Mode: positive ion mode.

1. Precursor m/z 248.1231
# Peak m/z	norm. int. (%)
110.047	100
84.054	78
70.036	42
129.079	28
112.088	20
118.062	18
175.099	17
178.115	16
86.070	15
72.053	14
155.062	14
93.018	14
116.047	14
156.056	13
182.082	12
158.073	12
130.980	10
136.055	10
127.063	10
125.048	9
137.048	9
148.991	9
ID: Mass differences fit C6H10O5 to 86.070. Retention time: 18 s.

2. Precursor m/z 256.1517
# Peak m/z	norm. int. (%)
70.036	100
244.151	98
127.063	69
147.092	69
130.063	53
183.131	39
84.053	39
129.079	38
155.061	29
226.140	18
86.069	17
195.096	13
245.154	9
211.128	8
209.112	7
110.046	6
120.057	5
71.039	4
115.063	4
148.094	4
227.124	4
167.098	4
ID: Mass differences fit CH2O to 226.140. Fragments with one fitting formula: 147.092 C9H11N2+. Retention time: 41 s.

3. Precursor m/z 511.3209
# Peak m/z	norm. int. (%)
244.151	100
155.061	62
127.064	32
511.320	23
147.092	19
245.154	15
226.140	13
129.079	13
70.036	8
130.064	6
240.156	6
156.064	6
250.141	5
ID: Fragments with one fitting formula: 155.061 C10H7N2+, 147.092 C9H11N2+. Retention time: 41 s.

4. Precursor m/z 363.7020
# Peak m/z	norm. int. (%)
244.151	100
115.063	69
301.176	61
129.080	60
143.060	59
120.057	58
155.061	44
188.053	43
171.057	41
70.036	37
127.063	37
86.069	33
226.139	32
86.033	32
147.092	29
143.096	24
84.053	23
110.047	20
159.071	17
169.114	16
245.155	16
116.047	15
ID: Fragments with one fitting formula: 147.092 C9H11N2+, 143.060 C9H7N2+. Retention time: 88 s.

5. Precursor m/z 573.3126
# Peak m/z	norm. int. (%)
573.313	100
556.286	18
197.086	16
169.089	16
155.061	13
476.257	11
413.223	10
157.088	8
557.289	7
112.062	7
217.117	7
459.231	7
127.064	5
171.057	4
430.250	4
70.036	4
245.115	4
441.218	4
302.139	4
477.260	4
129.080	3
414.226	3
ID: Mass differences fit NH3 to 556.286. Retention time: 147 s.

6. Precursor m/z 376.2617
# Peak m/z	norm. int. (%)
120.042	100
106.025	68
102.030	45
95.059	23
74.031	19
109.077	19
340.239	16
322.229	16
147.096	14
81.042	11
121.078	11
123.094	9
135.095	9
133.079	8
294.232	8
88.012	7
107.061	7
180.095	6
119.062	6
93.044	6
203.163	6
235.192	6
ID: Mass differences fit 2 H2O to 340.239, 3 H2O to 322.229. Fragments with one fitting formula: 109.077 C6H9N2+. Retention time: 211 s.

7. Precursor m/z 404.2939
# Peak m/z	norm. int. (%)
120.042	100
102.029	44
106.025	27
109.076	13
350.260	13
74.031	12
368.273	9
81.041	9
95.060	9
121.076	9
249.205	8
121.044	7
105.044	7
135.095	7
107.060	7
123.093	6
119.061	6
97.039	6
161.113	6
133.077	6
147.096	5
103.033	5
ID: Mass differences fit 3 H2O to 350.260. Fragments with one fitting formula: 121.076 C7H9N2+, 109.076 C6H9N2+, 107.060 C6H7N2+. Retention time: 229 s.

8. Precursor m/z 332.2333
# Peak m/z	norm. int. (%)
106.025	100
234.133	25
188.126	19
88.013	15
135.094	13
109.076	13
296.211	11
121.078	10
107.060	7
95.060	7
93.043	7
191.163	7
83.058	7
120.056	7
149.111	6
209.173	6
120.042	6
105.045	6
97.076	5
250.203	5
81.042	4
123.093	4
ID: Mass differences fit 2 H2O to 296.211. Fragments with one fitting formula: 120.056 C6H6N3+, 109.076 C6H9N2+, 105.045 C6H5N2+, 97.076 C5H9N2+, 95.060 C5H7N2+. Retention time: 230 s.

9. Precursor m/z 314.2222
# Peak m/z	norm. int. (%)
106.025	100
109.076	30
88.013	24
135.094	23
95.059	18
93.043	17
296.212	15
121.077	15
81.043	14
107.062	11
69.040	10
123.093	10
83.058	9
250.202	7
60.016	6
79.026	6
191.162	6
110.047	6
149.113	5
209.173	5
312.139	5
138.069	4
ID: Mass differences fit H2O to 296.212. Fragments with one fitting formula: 109.076 C6H9N2+. Retention time: 231 s.

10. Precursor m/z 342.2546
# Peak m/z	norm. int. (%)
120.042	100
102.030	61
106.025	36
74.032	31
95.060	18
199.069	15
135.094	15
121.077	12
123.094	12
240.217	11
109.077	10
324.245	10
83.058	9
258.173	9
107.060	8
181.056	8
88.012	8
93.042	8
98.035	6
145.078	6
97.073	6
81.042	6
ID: Fragments with one fitting formula: 107.060 C6H7N2+, 98.035 C3H4N3O+. Retention time: 246 s.

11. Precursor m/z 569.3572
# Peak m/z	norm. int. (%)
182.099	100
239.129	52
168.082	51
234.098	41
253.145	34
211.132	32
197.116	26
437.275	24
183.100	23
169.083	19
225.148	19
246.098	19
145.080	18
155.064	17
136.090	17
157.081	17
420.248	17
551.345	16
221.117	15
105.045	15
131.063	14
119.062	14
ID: Mass differences fit H2O to 551.345. Fragments with one fitting formula: 105.045 C6H5N2+. Retention time: 263 s.

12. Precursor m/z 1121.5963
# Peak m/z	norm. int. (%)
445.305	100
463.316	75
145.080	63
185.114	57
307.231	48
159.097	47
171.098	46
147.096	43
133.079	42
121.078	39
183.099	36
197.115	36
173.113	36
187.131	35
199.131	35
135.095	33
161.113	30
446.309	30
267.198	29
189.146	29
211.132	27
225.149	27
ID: No confident match or formula. Retention time: 277 s.

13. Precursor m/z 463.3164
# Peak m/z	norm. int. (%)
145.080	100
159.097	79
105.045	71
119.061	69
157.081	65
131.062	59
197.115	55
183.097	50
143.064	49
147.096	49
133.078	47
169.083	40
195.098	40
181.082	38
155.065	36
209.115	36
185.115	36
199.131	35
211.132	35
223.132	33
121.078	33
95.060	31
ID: Fragments with one fitting formula: 105.045 C6H5N2+. Retention time: 333 s.

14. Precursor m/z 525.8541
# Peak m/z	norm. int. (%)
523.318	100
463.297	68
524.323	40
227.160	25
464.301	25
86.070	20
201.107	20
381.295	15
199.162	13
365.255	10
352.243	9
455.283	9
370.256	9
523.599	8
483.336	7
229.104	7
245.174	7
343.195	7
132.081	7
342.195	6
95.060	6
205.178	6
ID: Fragments with one fitting formula: 132.081 C9H10N+. Retention time: 381 s.

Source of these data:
Sample origin: Bacillus sp.
Instrument: impact HD
Sample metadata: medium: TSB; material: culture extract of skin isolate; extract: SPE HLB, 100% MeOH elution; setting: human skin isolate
Study: Human Skin Microbiome Isolates
MassIVE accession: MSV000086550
